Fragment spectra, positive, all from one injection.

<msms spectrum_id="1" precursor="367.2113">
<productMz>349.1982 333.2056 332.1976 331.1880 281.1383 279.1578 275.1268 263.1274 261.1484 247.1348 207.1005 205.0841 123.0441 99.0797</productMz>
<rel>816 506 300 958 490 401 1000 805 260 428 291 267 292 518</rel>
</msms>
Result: Likely formula C20H30O6 ([M+H]+, ion C20H31O6+). Estimated probability 0.73. tR 3.1 min.
Peak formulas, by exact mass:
  349.1982 C20H29O5+ (H2O lost)
  332.1976 C20H28O4+•
  331.1880 C20H27O4+ (2 H2O lost)
  281.1383 C15H21O5+ (C5H10O lost)
  279.1578 C16H23O4+ (C4H8O2 lost)
  263.1274 C15H19O4+
  261.1484 C16H21O3+
  207.1005 C12H15O3+
  205.0841 C12H13O3+
  123.0441 C7H7O2+
  99.0797 C6H11O+

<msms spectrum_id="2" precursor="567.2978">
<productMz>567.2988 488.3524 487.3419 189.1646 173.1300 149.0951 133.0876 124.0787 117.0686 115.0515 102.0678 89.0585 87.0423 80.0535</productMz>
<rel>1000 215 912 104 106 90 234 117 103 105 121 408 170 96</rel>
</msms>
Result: Low-mass fragments fit 117.0686 C9H9+, 89.0585 C4H9O2+. tR 3.2 min.

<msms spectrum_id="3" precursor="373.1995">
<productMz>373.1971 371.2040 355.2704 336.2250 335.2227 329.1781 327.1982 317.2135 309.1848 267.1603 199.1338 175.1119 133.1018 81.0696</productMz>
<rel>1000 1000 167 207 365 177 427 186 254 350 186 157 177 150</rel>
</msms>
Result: Ion formula probably C20H30NaO5+. Another ion of the same compound would help confirm this. tR 3.0 min.

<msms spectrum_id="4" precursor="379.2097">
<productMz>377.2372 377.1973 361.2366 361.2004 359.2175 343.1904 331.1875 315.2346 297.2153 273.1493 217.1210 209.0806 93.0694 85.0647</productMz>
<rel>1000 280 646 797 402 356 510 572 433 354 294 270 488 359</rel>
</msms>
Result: The ion is C21H31O6+. A better scan would help confirm this. tR 3.1 min.

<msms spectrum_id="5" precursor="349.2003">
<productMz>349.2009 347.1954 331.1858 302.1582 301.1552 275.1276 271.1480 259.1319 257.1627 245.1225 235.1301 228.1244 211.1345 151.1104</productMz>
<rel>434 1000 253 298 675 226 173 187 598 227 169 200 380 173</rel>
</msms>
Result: The ion is C20H29O5+. A better scan would help confirm this. Some main peaks are unassigned, so the spectrum may be mixed. tR 3.1 min.

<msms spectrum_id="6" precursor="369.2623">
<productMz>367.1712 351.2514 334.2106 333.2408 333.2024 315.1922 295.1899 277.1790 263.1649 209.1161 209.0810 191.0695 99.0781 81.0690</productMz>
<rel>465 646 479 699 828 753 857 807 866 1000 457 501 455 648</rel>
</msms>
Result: Precursor loses H2O to 351.2514, 2 H2O to 333.2408. Low-mass fragments fit 81.0690 C6H9+. tR 3.3 min.

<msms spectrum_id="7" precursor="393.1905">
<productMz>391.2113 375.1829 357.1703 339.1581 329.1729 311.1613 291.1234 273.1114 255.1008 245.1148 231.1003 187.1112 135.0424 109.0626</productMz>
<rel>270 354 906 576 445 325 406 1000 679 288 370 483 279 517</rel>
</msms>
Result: Likely formula C21H28O7 ([M+H]+, ion C21H29O7+). Estimated probability 0.71. tR 3.0 min.
Peak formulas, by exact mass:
  339.1581 C21H23O4+ (3 H2O lost)
  329.1729 C20H25O4+ (CH2O2 + H2O lost)
  311.1613 C20H23O3+ (CH6O4 lost)
  273.1114 C16H17O4+
  245.1148 C15H17O3+
  231.1003 C14H15O3+
  187.1112 C13H15O+
  135.0424 C8H7O2+

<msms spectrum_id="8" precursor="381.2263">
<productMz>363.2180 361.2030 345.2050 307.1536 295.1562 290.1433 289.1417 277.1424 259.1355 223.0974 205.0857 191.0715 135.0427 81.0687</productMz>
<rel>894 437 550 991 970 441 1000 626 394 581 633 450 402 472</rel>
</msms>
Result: Likely formula C21H32O6 ([M+H]+, ion C21H33O6+). tR 3.3 min.

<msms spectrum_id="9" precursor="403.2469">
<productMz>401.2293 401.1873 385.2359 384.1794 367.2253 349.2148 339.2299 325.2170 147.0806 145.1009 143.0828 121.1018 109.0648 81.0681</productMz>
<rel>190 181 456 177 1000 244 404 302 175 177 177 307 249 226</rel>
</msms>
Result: Likely formula C24H34O5 ([M+H]+, ion C24H35O5+). Estimated probability 0.85. tR 3.1 min.
Candidates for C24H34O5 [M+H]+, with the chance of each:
  Dehydrocholic acid, CC(CCC(=O)O)C1CCC2C3C(=O)CC4CC(=O)CCC4(C)C3CC(=O)C12C (0.17)
  CC(CCC(=O)O)C1CCC2C3CC(=O)C4CC(=O)CCC4(C)C3CC(=O)C12C (0.08)
  Lucidone A, CC(=O)C1CC(=O)C2(C)C3=C(C(=O)CC12C)C1(C)CCC(O)C(C)(C)C1CC3O (0.07)
  something else (0.68)
Peak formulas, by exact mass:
  385.2359 C24H33O4+ (H2O lost)
  367.2253 C24H31O3+ (2 H2O lost)
  349.2148 C24H29O2+ (3 H2O lost)
  339.2299 C23H31O2+ (CH2O2 + H2O lost)
  145.1009 C11H13+
  109.0648 C7H9O+

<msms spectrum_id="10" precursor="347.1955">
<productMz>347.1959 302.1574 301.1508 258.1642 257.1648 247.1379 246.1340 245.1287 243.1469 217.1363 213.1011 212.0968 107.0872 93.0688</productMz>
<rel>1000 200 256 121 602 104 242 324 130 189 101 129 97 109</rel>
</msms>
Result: Precursor loses C2H6O to 301.1508. Low-mass fragments fit 93.0688 C7H9+. tR 3.1 min.

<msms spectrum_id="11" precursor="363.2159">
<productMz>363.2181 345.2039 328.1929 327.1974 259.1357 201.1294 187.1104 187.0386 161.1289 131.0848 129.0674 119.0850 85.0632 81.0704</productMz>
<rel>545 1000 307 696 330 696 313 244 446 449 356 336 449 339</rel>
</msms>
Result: Precursor loses H2O to 345.2039. Low-mass fragments fit 131.0848 C10H11+, 119.0850 C9H11+, 81.0704 C6H9+. tR 3.2 min.

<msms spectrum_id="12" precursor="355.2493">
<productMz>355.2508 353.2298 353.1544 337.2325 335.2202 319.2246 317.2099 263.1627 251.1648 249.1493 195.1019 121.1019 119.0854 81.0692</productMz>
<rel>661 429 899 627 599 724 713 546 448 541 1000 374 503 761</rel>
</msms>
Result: Low-mass fragments fit 119.0854 C9H11+, 81.0692 C6H9+. tR 3.1 min.

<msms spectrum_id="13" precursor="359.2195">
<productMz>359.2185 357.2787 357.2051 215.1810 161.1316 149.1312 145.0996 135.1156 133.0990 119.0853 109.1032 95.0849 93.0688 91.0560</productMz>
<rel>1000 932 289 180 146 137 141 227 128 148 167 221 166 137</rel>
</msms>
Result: The ion is C20H32NaO4+. Another ion of the same compound would help confirm this. tR 3.8 min.

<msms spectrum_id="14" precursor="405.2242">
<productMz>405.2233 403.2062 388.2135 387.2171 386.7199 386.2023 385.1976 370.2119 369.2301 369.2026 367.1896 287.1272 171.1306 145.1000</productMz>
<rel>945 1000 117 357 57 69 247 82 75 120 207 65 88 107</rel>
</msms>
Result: Precursor loses 2 H2O to 369.2026. Low-mass fragments fit 145.1000 C11H13+. tR 3.6 min.

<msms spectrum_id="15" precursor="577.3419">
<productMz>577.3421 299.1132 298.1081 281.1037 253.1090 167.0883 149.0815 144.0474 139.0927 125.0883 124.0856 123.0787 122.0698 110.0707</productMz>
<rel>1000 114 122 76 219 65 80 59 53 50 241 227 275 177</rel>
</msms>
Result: Low-mass fragments fit 124.0856 C6H10N3+, 122.0698 C6H8N3+. tR 3.7 min.

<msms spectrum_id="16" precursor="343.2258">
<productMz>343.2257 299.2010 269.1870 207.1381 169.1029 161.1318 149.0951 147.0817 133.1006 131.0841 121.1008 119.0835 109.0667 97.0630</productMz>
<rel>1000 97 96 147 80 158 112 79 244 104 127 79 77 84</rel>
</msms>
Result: The ion is C22H31O3+. tR 4.0 min.

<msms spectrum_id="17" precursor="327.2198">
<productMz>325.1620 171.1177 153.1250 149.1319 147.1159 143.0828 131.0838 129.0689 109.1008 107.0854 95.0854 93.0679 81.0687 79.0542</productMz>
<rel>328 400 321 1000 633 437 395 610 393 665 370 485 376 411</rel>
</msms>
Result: Low-mass fragments fit 149.1319 C11H17+, 147.1159 C11H15+, 109.1008 C8H13+, 107.0854 C8H11+, 95.0854 C7H11+, 81.0687 C6H9+, 79.0542 C6H7+. tR 3.9 min.

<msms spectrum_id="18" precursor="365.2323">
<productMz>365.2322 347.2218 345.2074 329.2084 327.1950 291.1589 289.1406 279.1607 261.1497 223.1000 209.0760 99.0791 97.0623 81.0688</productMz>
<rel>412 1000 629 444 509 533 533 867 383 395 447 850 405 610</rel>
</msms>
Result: Ion formula probably C21H33O5+. tR 3.6 min.

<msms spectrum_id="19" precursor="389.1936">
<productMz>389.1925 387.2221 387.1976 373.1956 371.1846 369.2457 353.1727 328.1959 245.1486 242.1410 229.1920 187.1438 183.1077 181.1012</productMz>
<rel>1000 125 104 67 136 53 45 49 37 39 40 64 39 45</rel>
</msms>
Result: Unknown. tR 3.1 min.

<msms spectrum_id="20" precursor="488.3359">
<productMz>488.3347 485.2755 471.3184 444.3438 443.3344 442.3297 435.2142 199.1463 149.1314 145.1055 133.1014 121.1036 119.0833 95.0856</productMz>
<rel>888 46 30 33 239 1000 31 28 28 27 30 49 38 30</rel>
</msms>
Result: Likely formula C29H45NO5 ([M+H]+, ion C29H46NO5+). Estimated probability 0.73. tR 3.4 min.
Peak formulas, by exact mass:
  488.3347 C29H46NO5+ (precursor)
  442.3297 C28H44NO3+ (CH2O2 lost)

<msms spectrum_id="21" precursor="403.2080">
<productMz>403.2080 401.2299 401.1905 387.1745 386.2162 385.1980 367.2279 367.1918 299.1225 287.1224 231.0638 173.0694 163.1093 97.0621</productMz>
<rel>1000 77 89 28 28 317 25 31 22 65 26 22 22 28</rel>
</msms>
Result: Ion formula probably C21H32NaO6+. Estimated probability 0.89. tR 3.4 min.
Peak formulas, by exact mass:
  403.2080 C21H32NaO6+ (precursor)
  387.1745 C20H28NaO6+ (CH4 lost)
  385.1980 C21H30NaO5+ (H2O lost)
  299.1225 C16H20NaO4+
  287.1224 C15H20NaO4+
  163.1093 C9H16NaO+
  97.0621 C4H10NaO+

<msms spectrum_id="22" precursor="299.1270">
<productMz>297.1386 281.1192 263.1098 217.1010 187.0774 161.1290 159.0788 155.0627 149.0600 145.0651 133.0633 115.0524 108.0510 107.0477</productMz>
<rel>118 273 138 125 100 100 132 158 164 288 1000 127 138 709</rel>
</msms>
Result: [M+H]+ of C18H18O4; a weak lead is Enterolactone, O=C1OCC(Cc2cccc(O)c2)C1Cc1cccc(O)c1 or something close to it. Estimated probability 0.68. tR 3.1 min.
Candidates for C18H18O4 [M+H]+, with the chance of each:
  Enterolactone, O=C1OCC(Cc2cccc(O)c2)C1Cc1cccc(O)c1 (0.26)
  3,4-bis[(4-hydroxyphenyl)methyl]oxolan-2-one, O=C1OCC(Cc2ccc(O)cc2)C1Cc1ccc(O)cc1 (0.05)
  something else (0.69)
Peak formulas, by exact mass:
  217.1010 C17H13+ (CH6O4 lost)
  159.0788 C11H11O+
  133.0633 C9H9O+
  115.0524 C9H7+
  107.0477 C7H7O+

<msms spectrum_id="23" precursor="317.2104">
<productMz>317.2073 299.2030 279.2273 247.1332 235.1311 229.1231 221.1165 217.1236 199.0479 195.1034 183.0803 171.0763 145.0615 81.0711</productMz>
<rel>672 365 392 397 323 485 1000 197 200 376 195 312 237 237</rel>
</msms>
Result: Likely formula C20H28O3 ([M+H]+, ion C20H29O3+). Some main peaks are unassigned, so the spectrum may be mixed. tR 3.9 min.

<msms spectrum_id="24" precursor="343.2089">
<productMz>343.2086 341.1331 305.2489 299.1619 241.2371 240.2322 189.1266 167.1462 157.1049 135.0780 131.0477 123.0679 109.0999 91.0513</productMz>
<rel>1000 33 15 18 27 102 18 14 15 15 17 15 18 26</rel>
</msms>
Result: Ion formula probably C16H32NaO6+. Another ion of the same compound would help confirm this. tR 3.6 min.

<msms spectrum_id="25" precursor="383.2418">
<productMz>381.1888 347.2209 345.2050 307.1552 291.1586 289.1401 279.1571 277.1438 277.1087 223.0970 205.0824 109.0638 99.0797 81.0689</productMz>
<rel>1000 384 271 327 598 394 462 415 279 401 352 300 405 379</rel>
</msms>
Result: Ion formula probably C21H35O6+. This spectrum alone may not be enough to confirm it. tR 3.6 min.

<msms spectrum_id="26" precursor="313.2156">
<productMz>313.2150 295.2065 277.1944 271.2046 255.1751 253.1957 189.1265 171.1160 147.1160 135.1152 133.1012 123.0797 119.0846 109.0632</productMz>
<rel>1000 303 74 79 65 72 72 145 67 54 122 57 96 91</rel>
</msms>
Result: The ion is C21H29O2+. Estimated probability 1.00. tR 3.2 min.
Candidates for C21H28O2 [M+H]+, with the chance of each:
  CC(=O)C1CCC2C3=CCC4=CC(=O)CCC4(C)C3CCC12C (0.30)
  something else (0.70)
Peak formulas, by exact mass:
  313.2150 C21H29O2+ (precursor)
  277.1944 C21H25+ (2 H2O lost)
  271.2046 C19H27O+ (C2H2O lost)
  189.1265 C13H17O+
  171.1160 C13H15+
  147.1160 C11H15+
  135.1152 C10H15+
  133.1012 C10H13+
  123.0797 C8H11O+
  119.0846 C9H11+
  109.0632 C7H9O+

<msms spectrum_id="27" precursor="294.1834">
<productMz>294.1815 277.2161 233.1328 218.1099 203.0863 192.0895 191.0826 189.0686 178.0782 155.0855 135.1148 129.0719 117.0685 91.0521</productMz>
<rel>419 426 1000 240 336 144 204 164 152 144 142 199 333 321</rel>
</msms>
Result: The ion is C20H24NO+. A better scan would help confirm this. tR 3.4 min.

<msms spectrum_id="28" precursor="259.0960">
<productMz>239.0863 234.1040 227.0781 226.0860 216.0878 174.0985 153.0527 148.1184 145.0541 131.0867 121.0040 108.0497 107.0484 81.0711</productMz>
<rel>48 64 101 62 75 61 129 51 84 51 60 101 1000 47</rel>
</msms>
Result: Likely formula C15H14O4 ([M+H]+, ion C15H15O4+). Estimated probability 0.83. tR 3.2 min.
Candidates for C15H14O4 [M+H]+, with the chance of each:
  Davidigenin, O=C(CCc1ccc(O)cc1)c1ccc(O)cc1O (0.19)
  something else (0.81)
Peak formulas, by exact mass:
  153.0527 C8H9O3+
  107.0484 C7H7O+

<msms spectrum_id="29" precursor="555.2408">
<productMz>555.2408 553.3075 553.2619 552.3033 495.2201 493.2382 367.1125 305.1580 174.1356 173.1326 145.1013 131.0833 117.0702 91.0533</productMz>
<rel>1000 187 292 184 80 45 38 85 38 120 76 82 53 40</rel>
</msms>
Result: Low-mass fragments fit 91.0533 C7H7+. tR 3.8 min.

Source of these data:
Species: Homo sapiens
MS platform: maXis
Study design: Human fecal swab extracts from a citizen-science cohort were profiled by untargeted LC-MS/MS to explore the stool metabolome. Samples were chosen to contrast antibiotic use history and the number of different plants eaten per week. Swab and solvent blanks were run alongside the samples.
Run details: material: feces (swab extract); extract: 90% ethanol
Study: AMG 500 09202016
Keywords: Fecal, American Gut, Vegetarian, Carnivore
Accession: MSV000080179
